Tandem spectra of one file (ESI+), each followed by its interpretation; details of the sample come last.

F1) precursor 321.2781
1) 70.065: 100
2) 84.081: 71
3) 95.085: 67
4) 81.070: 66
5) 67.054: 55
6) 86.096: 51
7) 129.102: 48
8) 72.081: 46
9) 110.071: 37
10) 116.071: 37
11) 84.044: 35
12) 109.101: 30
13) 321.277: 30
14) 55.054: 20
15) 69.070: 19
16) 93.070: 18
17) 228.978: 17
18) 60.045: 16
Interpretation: Low-mass fragments fit 116.071 C5H10NO2+, 110.071 C5H8N3+, 109.101 C8H13+, 95.085 C7H11+, 93.070 C7H9+, 86.096 C5H12N+, 84.081 C5H10N+, 84.044 C4H6NO+, 81.070 C6H9+, 72.081 C4H10N+, 70.065 C4H8N+, 69.070 C5H9+, 67.054 C5H7+, 60.045 C2H6NO+, 55.054 C4H7+. Possible markers: 110.071 (histidine immonium), 86.096 (leucine or isoleucine immonium), 84.081 (lysine or pipecolate immonium). Eluted at 1.6 min.

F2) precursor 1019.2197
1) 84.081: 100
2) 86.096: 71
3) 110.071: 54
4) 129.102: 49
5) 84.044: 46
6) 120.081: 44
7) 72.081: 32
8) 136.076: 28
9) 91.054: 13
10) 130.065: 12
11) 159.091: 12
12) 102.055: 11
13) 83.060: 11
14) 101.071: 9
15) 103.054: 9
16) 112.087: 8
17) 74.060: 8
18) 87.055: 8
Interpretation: Low-mass fragments fit 159.091 C10H11N2+, 136.076 C8H10NO+, 130.065 C9H8N+, 129.102 C6H13N2O+, 120.081 C8H10N+, 112.087 C5H10N3+, 110.071 C5H8N3+, 103.054 C8H7+, 102.055 C4H8NO2+, 101.071 C4H9N2O+, 91.054 C7H7+, 87.055 C3H7N2O+, 86.096 C5H12N+, 84.081 C5H10N+, 84.044 C4H6NO+, 83.060 C4H7N2+, 74.060 C3H8NO+, 72.081 C4H10N+. Possible markers: 136.076 (tyrosine immonium), 120.081 (phenylalanine immonium), 110.071 (histidine immonium). Eluted at 6.0 min.

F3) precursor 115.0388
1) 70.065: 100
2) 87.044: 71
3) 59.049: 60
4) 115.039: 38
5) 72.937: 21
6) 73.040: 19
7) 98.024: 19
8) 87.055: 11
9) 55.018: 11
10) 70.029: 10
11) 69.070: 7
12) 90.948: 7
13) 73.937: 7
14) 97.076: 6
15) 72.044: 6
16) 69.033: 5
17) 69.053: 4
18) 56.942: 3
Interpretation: Losses from the precursor: CO to 87.044, C2H4O2 to 55.018. Low-mass fragments fit 87.044 C4H7O2+, 73.040 C2H5N2O+, 70.029 C3H4NO+, 59.049 C3H7O+, 55.018 C3H3O+. Eluted at 7.5 min.

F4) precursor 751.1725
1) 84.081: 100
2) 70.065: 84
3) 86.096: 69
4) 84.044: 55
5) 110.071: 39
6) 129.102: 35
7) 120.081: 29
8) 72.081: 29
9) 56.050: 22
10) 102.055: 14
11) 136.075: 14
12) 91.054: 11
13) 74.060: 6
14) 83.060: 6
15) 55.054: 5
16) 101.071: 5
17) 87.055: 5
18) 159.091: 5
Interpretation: Low-mass fragments fit 136.075 C8H10NO+, 129.102 C6H13N2O+, 120.081 C8H10N+, 110.071 C5H8N3+, 102.055 C4H8NO2+, 91.054 C7H7+, 86.096 C5H12N+, 84.081 C5H10N+, 84.044 C4H6NO+, 83.060 C4H7N2+, 74.060 C3H8NO+, 72.081 C4H10N+, 70.065 C4H8N+, 56.050 C3H6N+, 55.054 C4H7+. Possible markers: 120.081 (phenylalanine immonium), 110.071 (histidine immonium), 86.096 (leucine or isoleucine immonium). Tentative formulas, best first: C22H35N6O23+ 0.13. Eluted at 6.1 min.

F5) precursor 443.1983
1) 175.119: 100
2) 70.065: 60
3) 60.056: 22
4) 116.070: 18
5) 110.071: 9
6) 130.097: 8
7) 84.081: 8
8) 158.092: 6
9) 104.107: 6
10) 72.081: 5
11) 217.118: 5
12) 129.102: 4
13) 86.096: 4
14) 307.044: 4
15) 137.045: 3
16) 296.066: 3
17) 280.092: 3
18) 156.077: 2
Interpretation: Low-mass fragments fit 158.092 C6H12N3O2+, 130.097 C5H12N3O+, 116.070 C5H10NO2+, 110.071 C5H8N3+, 104.107 C5H14NO+, 84.081 C5H10N+, 72.081 C4H10N+, 70.065 C4H8N+. Possible markers: 70.065 (proline immonium). Eluted at 0.5 min.

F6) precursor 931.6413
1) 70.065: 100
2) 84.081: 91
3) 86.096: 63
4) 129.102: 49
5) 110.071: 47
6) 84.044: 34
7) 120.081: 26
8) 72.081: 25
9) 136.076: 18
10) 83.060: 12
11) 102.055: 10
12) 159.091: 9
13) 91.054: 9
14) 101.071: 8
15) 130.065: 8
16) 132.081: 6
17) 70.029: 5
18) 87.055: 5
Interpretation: Low-mass fragments fit 159.091 C10H11N2+, 136.076 C8H10NO+, 132.081 C9H10N+, 130.065 C9H8N+, 129.102 C6H13N2O+, 120.081 C8H10N+, 110.071 C5H8N3+, 102.055 C4H8NO2+, 101.071 C4H9N2O+, 91.054 C7H7+, 87.055 C3H7N2O+, 86.096 C5H12N+, 84.081 C5H10N+, 84.044 C4H6NO+, 83.060 C4H7N2+, 72.081 C4H10N+, 70.065 C4H8N+, 70.029 C3H4NO+. Possible markers: 136.076 (tyrosine immonium), 120.081 (phenylalanine immonium), 110.071 (histidine immonium). Eluted at 6.1 min.

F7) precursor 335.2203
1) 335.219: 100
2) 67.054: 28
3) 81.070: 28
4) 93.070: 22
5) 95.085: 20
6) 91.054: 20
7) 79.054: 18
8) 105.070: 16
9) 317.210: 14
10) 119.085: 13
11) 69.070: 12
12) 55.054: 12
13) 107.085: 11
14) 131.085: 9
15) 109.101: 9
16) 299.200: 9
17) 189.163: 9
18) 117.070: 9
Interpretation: Likely formula C18H32O4 ([M+Na]+, ion C18H32NaO4+). Eluted at 2.8 min.
Peak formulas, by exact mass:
  335.219: C18H32NaO4+ (precursor)
  189.163: C14H21+
  131.085: C10H11+
  119.085: C9H11+
  117.070: C9H9+
  109.101: C8H13+
  107.085: C8H11+
  105.070: C8H9+
  95.085: C7H11+
  93.070: C7H9+
  91.054: C7H7+
  81.070: C6H9+
  79.054: C6H7+
  69.070: C5H9+
  67.054: C5H7+
  55.054: C4H7+

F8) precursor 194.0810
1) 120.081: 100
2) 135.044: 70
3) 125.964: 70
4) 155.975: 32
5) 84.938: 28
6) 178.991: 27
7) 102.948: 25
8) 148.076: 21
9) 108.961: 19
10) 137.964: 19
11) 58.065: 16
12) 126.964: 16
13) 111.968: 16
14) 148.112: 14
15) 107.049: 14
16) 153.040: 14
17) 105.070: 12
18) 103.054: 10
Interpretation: Ion formula probably C10H12NO3+. Eluted at 5.9 min.

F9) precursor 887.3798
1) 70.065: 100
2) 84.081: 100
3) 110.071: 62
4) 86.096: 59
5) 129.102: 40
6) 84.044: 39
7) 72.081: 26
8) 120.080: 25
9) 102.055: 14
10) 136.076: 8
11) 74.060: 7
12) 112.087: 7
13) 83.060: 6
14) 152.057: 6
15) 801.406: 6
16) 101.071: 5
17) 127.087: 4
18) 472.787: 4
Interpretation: Low-mass fragments fit 136.076 C8H10NO+, 129.102 C6H13N2O+, 120.080 C8H10N+, 112.087 C5H10N3+, 110.071 C5H8N3+, 102.055 C4H8NO2+, 101.071 C4H9N2O+, 86.096 C5H12N+, 84.081 C5H10N+, 84.044 C4H6NO+, 83.060 C4H7N2+, 74.060 C3H8NO+, 72.081 C4H10N+, 70.065 C4H8N+. Possible markers: 120.080 (phenylalanine immonium), 110.071 (histidine immonium), 86.096 (leucine or isoleucine immonium). Eluted at 6.2 min.

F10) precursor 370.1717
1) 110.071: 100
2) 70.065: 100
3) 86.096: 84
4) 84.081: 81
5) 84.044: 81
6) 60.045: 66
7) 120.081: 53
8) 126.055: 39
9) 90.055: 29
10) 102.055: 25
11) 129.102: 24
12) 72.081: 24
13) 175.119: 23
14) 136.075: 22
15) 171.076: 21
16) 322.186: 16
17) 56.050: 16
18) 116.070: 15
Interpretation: Low-mass fragments fit 171.076 C7H11N2O3+, 136.075 C8H10NO+, 129.102 C6H13N2O+, 126.055 C6H8NO2+, 120.081 C8H10N+, 116.070 C5H10NO2+, 110.071 C5H8N3+, 102.055 C4H8NO2+, 90.055 C3H8NO2+, 86.096 C5H12N+, 84.081 C5H10N+, 84.044 C4H6NO+, 72.081 C4H10N+, 70.065 C4H8N+, 60.045 C2H6NO+, 56.050 C3H6N+. Possible markers: 136.075 (tyrosine immonium), 120.081 (phenylalanine immonium), 110.071 (histidine immonium). Tentative formulas, best first: C15H24N5O6+ 0.33. Eluted at 1.0 min.

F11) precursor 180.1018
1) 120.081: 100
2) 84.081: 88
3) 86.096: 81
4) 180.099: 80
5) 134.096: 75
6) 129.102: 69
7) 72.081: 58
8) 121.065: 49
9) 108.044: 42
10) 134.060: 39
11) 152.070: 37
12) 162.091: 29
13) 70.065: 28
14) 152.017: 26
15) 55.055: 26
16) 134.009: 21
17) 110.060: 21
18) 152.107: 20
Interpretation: Losses from the precursor: C2H4 to 152.070, CH2O2 to 134.096, C2H6O to 134.060, C2H4O2 to 120.081. Tentative formulas, best first: C10H14NO2+ 0.90. If right, neutral C10H13NO2, [M+H]+. Under C10H14NO2+: fragments: 162.091 C10H12NO+, 152.107 C9H14NO+, 152.070 C8H10NO2+, 134.096 C9H12N+, 134.060 C8H8NO+, 121.065 C8H9O+, 120.081 C8H10N+, 110.060 C6H8NO+, 108.044 C6H6NO+, 84.081 C5H10N+, 72.081 C4H10N+, 70.065 C4H8N+, 55.055 C4H7+. Eluted at 1.4 min.

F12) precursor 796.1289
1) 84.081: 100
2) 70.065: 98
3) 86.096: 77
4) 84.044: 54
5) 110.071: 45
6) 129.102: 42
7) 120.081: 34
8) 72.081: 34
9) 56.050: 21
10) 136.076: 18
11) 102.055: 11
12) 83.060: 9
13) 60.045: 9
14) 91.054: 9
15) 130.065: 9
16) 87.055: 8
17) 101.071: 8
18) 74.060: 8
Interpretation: Low-mass fragments fit 136.076 C8H10NO+, 130.065 C9H8N+, 129.102 C6H13N2O+, 120.081 C8H10N+, 110.071 C5H8N3+, 102.055 C4H8NO2+, 101.071 C4H9N2O+, 91.054 C7H7+, 87.055 C3H7N2O+, 86.096 C5H12N+, 84.081 C5H10N+, 84.044 C4H6NO+, 83.060 C4H7N2+, 74.060 C3H8NO+, 72.081 C4H10N+, 70.065 C4H8N+, 60.045 C2H6NO+, 56.050 C3H6N+. Possible markers: 136.076 (tyrosine immonium), 120.081 (phenylalanine immonium), 110.071 (histidine immonium). Eluted at 6.1 min.

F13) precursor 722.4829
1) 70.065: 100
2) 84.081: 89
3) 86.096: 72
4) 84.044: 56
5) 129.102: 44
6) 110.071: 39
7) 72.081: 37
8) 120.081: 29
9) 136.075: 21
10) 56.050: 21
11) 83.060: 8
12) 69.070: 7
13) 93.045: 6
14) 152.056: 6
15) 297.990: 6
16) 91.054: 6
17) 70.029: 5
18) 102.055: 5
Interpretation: Low-mass fragments fit 136.075 C8H10NO+, 129.102 C6H13N2O+, 120.081 C8H10N+, 110.071 C5H8N3+, 102.055 C4H8NO2+, 93.045 C5H5N2+, 91.054 C7H7+, 86.096 C5H12N+, 84.081 C5H10N+, 84.044 C4H6NO+, 83.060 C4H7N2+, 72.081 C4H10N+, 70.065 C4H8N+, 70.029 C3H4NO+, 69.070 C5H9+, 56.050 C3H6N+. Possible markers: 136.075 (tyrosine immonium), 120.081 (phenylalanine immonium), 110.071 (histidine immonium). Eluted at 6.1 min.

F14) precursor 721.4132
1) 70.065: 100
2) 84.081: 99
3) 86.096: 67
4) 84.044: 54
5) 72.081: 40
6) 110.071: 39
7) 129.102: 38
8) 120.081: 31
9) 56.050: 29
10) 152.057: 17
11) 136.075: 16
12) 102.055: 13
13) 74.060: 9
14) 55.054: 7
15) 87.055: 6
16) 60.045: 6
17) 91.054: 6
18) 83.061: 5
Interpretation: Low-mass fragments fit 136.075 C8H10NO+, 129.102 C6H13N2O+, 120.081 C8H10N+, 110.071 C5H8N3+, 102.055 C4H8NO2+, 91.054 C7H7+, 87.055 C3H7N2O+, 86.096 C5H12N+, 84.081 C5H10N+, 84.044 C4H6NO+, 83.061 C4H7N2+, 74.060 C3H8NO+, 72.081 C4H10N+, 70.065 C4H8N+, 60.045 C2H6NO+, 56.050 C3H6N+, 55.054 C4H7+. Possible markers: 136.075 (tyrosine immonium), 120.081 (phenylalanine immonium), 110.071 (histidine immonium). Eluted at 6.1 min.

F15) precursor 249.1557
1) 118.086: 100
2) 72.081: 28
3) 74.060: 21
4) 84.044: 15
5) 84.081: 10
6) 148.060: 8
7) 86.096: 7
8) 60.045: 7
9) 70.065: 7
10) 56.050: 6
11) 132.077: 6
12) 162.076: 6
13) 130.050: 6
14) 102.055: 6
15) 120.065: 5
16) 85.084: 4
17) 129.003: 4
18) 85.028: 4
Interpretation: Low-mass fragments fit 162.076 C6H12NO4+, 148.060 C5H10NO4+, 130.050 C5H8NO3+, 120.065 C4H10NO3+, 118.086 C5H12NO2+, 102.055 C4H8NO2+, 86.096 C5H12N+, 84.081 C5H10N+, 84.044 C4H6NO+, 74.060 C3H8NO+, 72.081 C4H10N+, 70.065 C4H8N+, 60.045 C2H6NO+, 56.050 C3H6N+. Possible markers: 84.044 (glutamate or glutamine fragment). Tentative formulas, best first: C9H21N4O4+ 0.25. Eluted at 0.4 min.

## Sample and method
Organism: Mus musculus
Acquired on: Q Exactive
Distance from anus: 35 cm
Health: healthy
Treatment: uninfected control
Method: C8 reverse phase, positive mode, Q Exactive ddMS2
Time: 89 days post infection
Material: small intestine tissue
Setting: jejunum
Dataset: Mice GIMap Small-Intestine Positive
